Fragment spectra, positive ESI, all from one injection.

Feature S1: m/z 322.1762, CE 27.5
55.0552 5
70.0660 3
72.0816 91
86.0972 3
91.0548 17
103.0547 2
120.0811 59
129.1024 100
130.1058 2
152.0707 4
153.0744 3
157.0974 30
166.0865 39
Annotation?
[M+H]+ of C16H23N3O4; a weak lead is Val-Gly-Phe, CC(C)C(N)C(=O)NCC(=O)NC(Cc1ccccc1)C(=O)O or something close to it. Likely class: Polypeptides.
Assigned peaks: 55.0552 = C4H7+; 72.0816 = C4H10N+; 91.0548 = C7H7+; 120.0811 = C8H10N+; 129.1024 = C6H13N2O+; 152.0707 = C8H10NO2+; 157.0974 = C7H13N2O2+; 166.0865 = C9H12NO2+
Chance of each structure for C16H23N3O4 [M+H]+: Val-Gly-Phe, CC(C)C(N)C(=O)NCC(=O)NC(Cc1ccccc1)C(=O)O 67%; none of these 33%

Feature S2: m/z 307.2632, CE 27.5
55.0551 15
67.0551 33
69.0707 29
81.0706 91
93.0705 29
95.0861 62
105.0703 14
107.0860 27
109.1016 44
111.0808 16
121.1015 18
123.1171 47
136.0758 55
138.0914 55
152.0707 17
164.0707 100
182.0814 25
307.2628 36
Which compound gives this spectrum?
Ion formula C20H35O2+; adduct and structure open.
Assigned peaks: 55.0551 = C4H7+; 67.0551 = C5H7+; 69.0707 = C5H9+; 81.0706 = C6H9+; 93.0705 = C7H9+; 95.0861 = C7H11+; 105.0703 = C8H9+; 107.0860 = C8H11+; 109.1016 = C8H13+; 111.0808 = C7H11O+; 121.1015 = C9H13+; 123.1171 = C9H15+; 307.2628 = C20H35O2+ (precursor)

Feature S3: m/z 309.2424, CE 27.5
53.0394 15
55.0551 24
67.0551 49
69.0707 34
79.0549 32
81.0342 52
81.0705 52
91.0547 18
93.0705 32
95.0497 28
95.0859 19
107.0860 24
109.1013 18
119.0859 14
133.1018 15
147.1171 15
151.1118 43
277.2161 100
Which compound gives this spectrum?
Tentatively the lipid FA 18:3;O methyl ester (C19H32O3, [M+H]+).
Assigned peaks: 53.0394 = C4H5+; 55.0551 = C4H7+; 67.0551 = C5H7+; 69.0707 = C5H9+; 79.0549 = C6H7+; 81.0342 = C5H5O+; 81.0705 = C6H9+; 91.0547 = C7H7+; 93.0705 = C7H9+; 95.0497 = C6H7O+; 95.0859 = C7H11+; 107.0860 = C8H11+; 109.1013 = C8H13+; 119.0859 = C9H11+; 133.1018 = C10H13+; 147.1171 = C11H15+; 151.1118 = C10H15O+; 277.2161 = C18H29O2+ loss of CH4O

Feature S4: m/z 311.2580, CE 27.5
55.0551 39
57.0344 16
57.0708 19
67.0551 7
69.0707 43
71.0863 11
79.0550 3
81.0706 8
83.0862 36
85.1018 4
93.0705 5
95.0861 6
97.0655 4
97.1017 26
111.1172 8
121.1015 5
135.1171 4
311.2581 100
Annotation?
Tentatively the lipid MG 16:1 (C19H36O4, [M+H-H2O]+).
Assigned peaks: 55.0551 = C4H7+; 57.0344 = C3H5O+; 57.0708 = C4H9+; 67.0551 = C5H7+; 69.0707 = C5H9+; 71.0863 = C5H11+; 79.0550 = C6H7+; 81.0706 = C6H9+; 83.0862 = C6H11+; 85.1018 = C6H13+; 93.0705 = C7H9+; 95.0861 = C7H11+; 97.0655 = C6H9O+; 97.1017 = C7H13+; 111.1172 = C8H15+; 121.1015 = C9H13+; 135.1171 = C10H15+; 311.2581 = C19H35O3+ (precursor)

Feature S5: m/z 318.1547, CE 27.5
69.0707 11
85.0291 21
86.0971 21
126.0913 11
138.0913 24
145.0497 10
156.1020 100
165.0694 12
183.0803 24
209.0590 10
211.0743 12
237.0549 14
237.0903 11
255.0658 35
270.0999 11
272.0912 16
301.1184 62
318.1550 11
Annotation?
Tentative composition C14H24NO7+.
Assigned peaks: 69.0707 = C5H9+; 85.0291 = C4H5O2+; 86.0971 = C5H12N+; 126.0913 = C7H12NO+; 138.0913 = C8H12NO+; 145.0497 = C6H9O4+; 156.1020 = C8H14NO2+; 165.0694 = C13H9+; 183.0803 = C13H11O+; 318.1550 = C14H24NO7+ (precursor)

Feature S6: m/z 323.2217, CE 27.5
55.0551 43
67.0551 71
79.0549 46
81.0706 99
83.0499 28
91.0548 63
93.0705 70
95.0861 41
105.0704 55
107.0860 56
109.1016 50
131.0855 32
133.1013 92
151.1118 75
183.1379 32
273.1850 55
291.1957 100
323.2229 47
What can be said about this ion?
Tentatively the lipid FA 18:4;O2 methyl ester (C19H30O4, [M+H]+).
Assigned peaks: 55.0551 = C4H7+; 67.0551 = C5H7+; 79.0549 = C6H7+; 81.0706 = C6H9+; 83.0499 = C5H7O+; 91.0548 = C7H7+; 93.0705 = C7H9+; 95.0861 = C7H11+; 105.0704 = C8H9+; 107.0860 = C8H11+; 109.1016 = C8H13+; 131.0855 = C10H11+; 133.1013 = C10H13+; 151.1118 = C10H15O+; 183.1379 = C11H19O2+; 273.1850 = C18H25O2+ loss of CH6O2; 291.1957 = C18H27O3+ loss of CH4O; 323.2229 = C19H31O4+ (precursor)

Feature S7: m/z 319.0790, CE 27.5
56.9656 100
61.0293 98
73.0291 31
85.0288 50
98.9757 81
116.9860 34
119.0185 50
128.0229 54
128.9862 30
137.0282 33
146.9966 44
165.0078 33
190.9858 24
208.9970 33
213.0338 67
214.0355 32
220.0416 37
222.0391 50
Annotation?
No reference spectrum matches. No formula scored well. By mass alone: 85.0288 C4H5O2+, 73.0291 C3H5O2+.

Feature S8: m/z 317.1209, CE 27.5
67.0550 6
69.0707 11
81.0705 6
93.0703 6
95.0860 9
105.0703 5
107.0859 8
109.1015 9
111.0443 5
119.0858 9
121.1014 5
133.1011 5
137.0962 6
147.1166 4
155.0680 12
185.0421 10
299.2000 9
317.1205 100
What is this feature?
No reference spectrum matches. No formula scored well. Losses from the precursor: C6H10O5 to 155.0680. By mass alone: 147.1166 C11H15+, 137.0962 C9H13O+, 133.1011 C10H13+, 121.1014 C9H13+, 119.0858 C9H11+, 111.0443 C6H7O2+, 109.1015 C8H13+, 107.0859 C8H11+, 105.0703 C8H9+, 95.0860 C7H11+, 93.0703 C7H9+, 81.0705 C6H9+, 69.0707 C5H9+, 67.0550 C5H7+.

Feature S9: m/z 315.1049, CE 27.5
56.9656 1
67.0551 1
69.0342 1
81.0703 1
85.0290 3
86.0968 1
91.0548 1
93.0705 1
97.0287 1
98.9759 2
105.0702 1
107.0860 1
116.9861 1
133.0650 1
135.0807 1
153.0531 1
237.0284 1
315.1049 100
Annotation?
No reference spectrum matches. No formula scored well. Losses from the precursor: C6H10O5 to 153.0531. By mass alone: 135.0807 C9H11O+, 107.0860 C8H11+, 105.0702 C8H9+, 97.0287 C5H5O2+, 93.0705 C7H9+, 91.0548 C7H7+, 86.0968 C5H12N+, 85.0290 C4H5O2+, 81.0703 C6H9+, 69.0342 C4H5O+. Commonly read as 91.0548 (benzyl or tropylium), 86.0968 (leucine or isoleucine immonium), though other structures fit.

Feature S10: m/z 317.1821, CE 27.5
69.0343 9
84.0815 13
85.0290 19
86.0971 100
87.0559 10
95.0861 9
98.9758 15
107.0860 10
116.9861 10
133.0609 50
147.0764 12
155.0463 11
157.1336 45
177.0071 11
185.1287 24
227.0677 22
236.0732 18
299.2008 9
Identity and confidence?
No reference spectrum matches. Formula candidates: C13H25N4O5+ (66% of fragment height). By mass alone: 157.1336 C8H17N2O+, 147.0764 C5H11N2O3+, 107.0860 C8H11+, 95.0861 C7H11+, 87.0559 C3H7N2O+, 86.0971 C5H12N+, 85.0290 C4H5O2+, 84.0815 C5H10N+, 69.0343 C4H5O+. Commonly read as 86.0971 (leucine or isoleucine immonium), though other structures fit.

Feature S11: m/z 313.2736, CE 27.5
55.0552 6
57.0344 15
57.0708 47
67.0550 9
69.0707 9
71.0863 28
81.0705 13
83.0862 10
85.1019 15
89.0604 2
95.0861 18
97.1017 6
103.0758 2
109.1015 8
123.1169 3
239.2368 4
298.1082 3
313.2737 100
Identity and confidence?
Probably MG 16:0, C19H38O4, as [M+H-H2O]+.
Assigned peaks: 55.0552 = C4H7+; 57.0344 = C3H5O+; 57.0708 = C4H9+; 67.0550 = C5H7+; 69.0707 = C5H9+; 71.0863 = C5H11+; 81.0705 = C6H9+; 83.0862 = C6H11+; 85.1019 = C6H13+; 95.0861 = C7H11+; 97.1017 = C7H13+; 103.0758 = C5H11O2+; 109.1015 = C8H13+; 123.1169 = C9H15+; 239.2368 = C16H31O+ loss of C3H6O2; 313.2737 = C19H37O3+ (precursor)

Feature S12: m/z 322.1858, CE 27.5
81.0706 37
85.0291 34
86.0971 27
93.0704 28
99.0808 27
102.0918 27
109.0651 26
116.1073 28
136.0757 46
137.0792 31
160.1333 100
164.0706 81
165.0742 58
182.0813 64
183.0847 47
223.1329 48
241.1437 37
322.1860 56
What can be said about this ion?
Tentative composition C14H28NO7+. The call may need more than this one scan.
Assigned peaks: 81.0706 = C6H9+; 85.0291 = C4H5O2+; 93.0704 = C7H9+; 99.0808 = C6H11O+; 109.0651 = C7H9O+; 160.1333 = C8H18NO2+; 164.0706 = C9H10NO2+; 223.1329 = C13H19O3+ loss of CH9NO4; 241.1437 = C13H21O4+ loss of CH7NO3; 322.1860 = C14H28NO7+ (precursor)

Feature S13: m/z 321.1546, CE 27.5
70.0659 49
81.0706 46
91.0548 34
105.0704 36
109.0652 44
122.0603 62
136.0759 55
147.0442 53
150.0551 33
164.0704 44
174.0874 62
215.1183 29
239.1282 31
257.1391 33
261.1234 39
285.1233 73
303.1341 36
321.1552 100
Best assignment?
Tentative composition C15H21N4O4+.
Assigned peaks: 70.0659 = C4H8N+; 81.0706 = C6H9+; 91.0548 = C7H7+; 105.0704 = C8H9+; 109.0652 = C7H9O+; 122.0603 = C7H8NO+; 136.0759 = C8H10NO+; 147.0442 = C9H7O2+; 150.0551 = C8H8NO2+; 164.0704 = C9H10NO2+; 174.0874 = C6H12N3O3+; 215.1183 = C13H15N2O+; 239.1282 = C13H19O4+ loss of C2H2N4; 261.1234 = C14H17N2O3+ loss of CH4N2O; 321.1552 = C15H21N4O4+ (precursor)

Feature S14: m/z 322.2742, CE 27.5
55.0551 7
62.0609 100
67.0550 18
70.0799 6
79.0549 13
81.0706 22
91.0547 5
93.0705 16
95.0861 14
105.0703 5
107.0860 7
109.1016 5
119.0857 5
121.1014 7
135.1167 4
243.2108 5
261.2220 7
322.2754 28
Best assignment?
Tentatively the lipid NAE 18:3 (C20H35NO2, [M+H]+).
Assigned peaks: 55.0551 = C4H7+; 62.0609 = C2H8NO+; 67.0550 = C5H7+; 79.0549 = C6H7+; 81.0706 = C6H9+; 91.0547 = C7H7+; 93.0705 = C7H9+; 95.0861 = C7H11+; 105.0703 = C8H9+; 107.0860 = C8H11+; 109.1016 = C8H13+; 119.0857 = C9H11+; 121.1014 = C9H13+; 135.1167 = C10H15+; 243.2108 = C18H27+ loss of C2H9NO2; 261.2220 = C18H29O+ loss of C2H7NO; 322.2754 = C20H36NO2+ (precursor)

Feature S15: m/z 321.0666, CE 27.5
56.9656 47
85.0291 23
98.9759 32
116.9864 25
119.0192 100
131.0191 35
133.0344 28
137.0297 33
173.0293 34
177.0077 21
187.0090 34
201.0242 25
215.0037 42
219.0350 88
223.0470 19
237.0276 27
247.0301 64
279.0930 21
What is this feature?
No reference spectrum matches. No formula scored well. By mass alone: 85.0291 C4H5O2+.

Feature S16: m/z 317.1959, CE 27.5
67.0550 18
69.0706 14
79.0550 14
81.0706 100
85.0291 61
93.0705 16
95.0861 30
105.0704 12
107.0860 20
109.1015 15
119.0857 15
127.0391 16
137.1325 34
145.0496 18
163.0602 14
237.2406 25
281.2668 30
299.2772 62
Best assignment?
C16H29O6+; most likely C16H28O6 as [M+H]+. No structure assigned.
Assigned peaks: 67.0550 = C5H7+; 69.0706 = C5H9+; 79.0550 = C6H7+; 81.0706 = C6H9+; 85.0291 = C4H5O2+; 93.0705 = C7H9+; 95.0861 = C7H11+; 105.0704 = C8H9+; 107.0860 = C8H11+; 109.1015 = C8H13+; 119.0857 = C9H11+; 127.0391 = C6H7O3+; 137.1325 = C10H17+; 145.0496 = C6H9O4+; 163.0602 = C6H11O5+

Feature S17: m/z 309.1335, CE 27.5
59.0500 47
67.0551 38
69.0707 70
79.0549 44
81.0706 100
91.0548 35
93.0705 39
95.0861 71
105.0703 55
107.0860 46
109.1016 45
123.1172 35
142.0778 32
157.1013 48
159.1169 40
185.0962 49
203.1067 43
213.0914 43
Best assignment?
Tentative composition C16H21O6+.
Assigned peaks: 59.0500 = C3H7O+; 67.0551 = C5H7+; 69.0707 = C5H9+; 79.0549 = C6H7+; 81.0706 = C6H9+; 91.0548 = C7H7+; 93.0705 = C7H9+; 95.0861 = C7H11+; 105.0703 = C8H9+; 107.0860 = C8H11+; 109.1016 = C8H13+; 123.1172 = C9H15+; 142.0778 = C11H10+•; 157.1013 = C12H13+; 159.1169 = C12H15+; 185.0962 = C13H13O+; 203.1067 = C13H15O2+; 213.0914 = C14H13O2+ loss of C2H8O4

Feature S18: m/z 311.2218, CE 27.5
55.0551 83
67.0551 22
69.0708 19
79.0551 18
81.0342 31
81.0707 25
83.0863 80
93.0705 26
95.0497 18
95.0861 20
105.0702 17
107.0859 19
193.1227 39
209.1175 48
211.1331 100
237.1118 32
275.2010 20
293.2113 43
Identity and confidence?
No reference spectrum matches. No formula scored well. Losses from the precursor: H2O to 293.2113, 2 H2O to 275.2010. By mass alone: 107.0859 C8H11+, 105.0702 C8H9+, 95.0861 C7H11+, 95.0497 C6H7O+, 93.0705 C7H9+, 83.0863 C6H11+, 81.0707 C6H9+, 81.0342 C5H5O+, 79.0551 C6H7+.

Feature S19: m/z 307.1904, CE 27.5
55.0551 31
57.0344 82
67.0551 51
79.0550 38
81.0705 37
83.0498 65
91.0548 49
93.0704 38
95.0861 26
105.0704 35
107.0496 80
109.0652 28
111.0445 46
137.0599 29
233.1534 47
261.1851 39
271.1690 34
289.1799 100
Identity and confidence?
Tentatively the lipid FA 18:5;O2 (C18H26O4, [M+H]+).
Assigned peaks: 55.0551 = C4H7+; 57.0344 = C3H5O+; 67.0551 = C5H7+; 79.0550 = C6H7+; 81.0705 = C6H9+; 83.0498 = C5H7O+; 91.0548 = C7H7+; 93.0704 = C7H9+; 95.0861 = C7H11+; 105.0704 = C8H9+; 107.0496 = C7H7O+; 109.0652 = C7H9O+; 111.0445 = C6H7O2+; 137.0599 = C8H9O2+; 233.1534 = C15H21O2+ loss of C3H6O2; 261.1851 = C17H25O2+ loss of CH2O2; 271.1690 = C18H23O2+ loss of 2 H2O; 289.1799 = C18H25O3+ loss of H2O

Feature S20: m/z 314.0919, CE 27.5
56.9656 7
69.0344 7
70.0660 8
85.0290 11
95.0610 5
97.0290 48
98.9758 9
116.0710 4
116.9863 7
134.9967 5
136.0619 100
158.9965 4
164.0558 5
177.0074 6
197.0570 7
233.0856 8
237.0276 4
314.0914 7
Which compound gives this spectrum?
[M+H]+ of C11H15N5O4S; best candidate, uncertain: 5'-Deoxy-5'-(methylsulfinyl)adenosine, C[S+]([O-])CC1OC(n2cnc3c(N)ncnc32)C(O)C1O.
Assigned peaks: 69.0344 = C4H5O+; 70.0660 = C4H8N+; 85.0290 = C4H5O2+; 95.0610 = C5H7N2+; 97.0290 = C5H5O2+; 98.9758 = H3O4S+; 116.0710 = C5H10NO2+; 136.0619 = C5H6N5+; 197.0570 = C8H9N2O4+; 314.0914 = C11H16N5O4S+ (precursor)
Chance of each structure for C11H15N5O4S [M+H]+: 5'-Deoxy-5'-(methylsulfinyl)adenosine, C[S+]([O-])CC1OC(n2cnc3c(N)ncnc32)C(O)C1O 52%; none of these 48%

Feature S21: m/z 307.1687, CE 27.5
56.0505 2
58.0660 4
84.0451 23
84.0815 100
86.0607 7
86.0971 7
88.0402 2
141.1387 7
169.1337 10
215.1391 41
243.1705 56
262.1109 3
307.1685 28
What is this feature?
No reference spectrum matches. Formula candidates: C13H27N2O4S+ (92% of fragment height). Top candidate: [M+H]+ of C13H26N2O4S. If C13H27N2O4S+: fragment formulas: 243.1705 C12H23N2O3+, 215.1391 C10H19N2O3+, 169.1337 C9H17N2O+, 141.1387 C8H17N2+, 86.0971 C5H12N+, 86.0607 C4H8NO+, 84.0815 C5H10N+, 84.0451 C4H6NO+.

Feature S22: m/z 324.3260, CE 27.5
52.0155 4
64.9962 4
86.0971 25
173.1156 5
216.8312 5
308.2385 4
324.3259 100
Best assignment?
[M+H]+ of C21H41NO; a weak lead is 1-piperidin-1-ylhexadecan-1-one, CCCCCCCCCCCCCCCC(=O)N1CCCCC1 or something close to it.
Assigned peaks: 86.0971 = C5H12N+; 324.3259 = C21H42NO+ (precursor)
Chance of each structure for C21H41NO [M+H]+: 1-piperidin-1-ylhexadecan-1-one, CCCCCCCCCCCCCCCC(=O)N1CCCCC1 60%; none of these 40%

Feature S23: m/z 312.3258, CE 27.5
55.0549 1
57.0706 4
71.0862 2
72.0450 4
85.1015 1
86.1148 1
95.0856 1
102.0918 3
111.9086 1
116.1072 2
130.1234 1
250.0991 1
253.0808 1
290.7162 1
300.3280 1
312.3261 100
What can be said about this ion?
[M+H]+ of C20H41NO; a weak lead is N,N-dimethyloctadecanamide, CCCCCCCCCCCCCCCCCC(=O)N(C)C or something close to it.
Assigned peaks: 55.0549 = C4H7+; 57.0706 = C4H9+; 71.0862 = C5H11+; 72.0450 = C3H6NO+; 85.1015 = C6H13+; 95.0856 = C7H11+; 102.0918 = C5H12NO+; 116.1072 = C6H14NO+; 130.1234 = C7H16NO+; 312.3261 = C20H42NO+ (precursor)
Chance of each structure for C20H41NO [M+H]+: N,N-dimethyloctadecanamide, CCCCCCCCCCCCCCCCCC(=O)N(C)C 69%; none of these 31%

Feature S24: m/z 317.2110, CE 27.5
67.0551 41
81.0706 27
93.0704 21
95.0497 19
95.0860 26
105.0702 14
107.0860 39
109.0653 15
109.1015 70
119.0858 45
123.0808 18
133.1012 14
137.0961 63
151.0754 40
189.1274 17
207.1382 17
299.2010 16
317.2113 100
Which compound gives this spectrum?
C20H29O3+; most likely C20H28O3 as [M+H]+. No structure assigned.
Assigned peaks: 67.0551 = C5H7+; 81.0706 = C6H9+; 93.0704 = C7H9+; 95.0497 = C6H7O+; 95.0860 = C7H11+; 105.0702 = C8H9+; 107.0860 = C8H11+; 109.0653 = C7H9O+; 109.1015 = C8H13+; 119.0858 = C9H11+; 123.0808 = C8H11O+; 133.1012 = C10H13+; 137.0961 = C9H13O+; 151.0754 = C9H11O2+; 189.1274 = C13H17O+; 207.1382 = C13H19O2+; 299.2010 = C20H27O2+ loss of H2O; 317.2113 = C20H29O3+ (precursor)
Chance of each structure for C20H28O3 [M+H]+: hydroxyretinoate, CC(C=CC1=C(C)C(O)CCC1(C)C)=CC=CC(C)=CC(=O)O 18%; CC(C=CC1=C(C)C(=O)C(O)CC1(C)C)=CC=CC(C)=CCO 7%; CC(C=CC=C(C)C=CC(=O)C1(C)CC(O)CC1(C)C)=CC=O 5%; CC(C=CC=C(C)C=CC12OC1(C)CC(O)CC2(C)C)=CC=O (in silico) 3%; none of these 67%

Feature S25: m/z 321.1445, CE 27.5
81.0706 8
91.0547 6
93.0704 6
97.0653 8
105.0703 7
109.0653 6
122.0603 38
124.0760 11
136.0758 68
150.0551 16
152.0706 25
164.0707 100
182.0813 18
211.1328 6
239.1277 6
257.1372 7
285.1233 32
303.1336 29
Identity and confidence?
C16H21N2O5+; most likely C16H20N2O5 as [M+H]+. No structure assigned.
Assigned peaks: 81.0706 = C6H9+; 91.0547 = C7H7+; 93.0704 = C7H9+; 97.0653 = C6H9O+; 105.0703 = C8H9+; 109.0653 = C7H9O+; 122.0603 = C7H8NO+; 124.0760 = C7H10NO+; 136.0758 = C8H10NO+; 150.0551 = C8H8NO2+; 152.0706 = C8H10NO2+; 164.0707 = C9H10NO2+; 182.0813 = C9H12NO3+; 211.1328 = C12H19O3+; 239.1277 = C13H19O4+ loss of C3H2N2O; 285.1233 = C16H17N2O3+ loss of 2 H2O; 303.1336 = C16H19N2O4+ loss of H2O
Chance of each structure for C16H20N2O5 [M+H]+: Cc1ncc(CO)c(Cc2nc(C)c(O)c(CO)c2CO)c1O 6%; CC1=C(O)C(=CO)C(CO)=CN1Cc1cnc(C)c(O)c1CO 4%; none of these 90%

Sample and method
Study organism: Causonis japonica
Acquired on: Q Exactive
Study: Reference metabolome of Causonis japonica, several tissues, redundant spectra removed
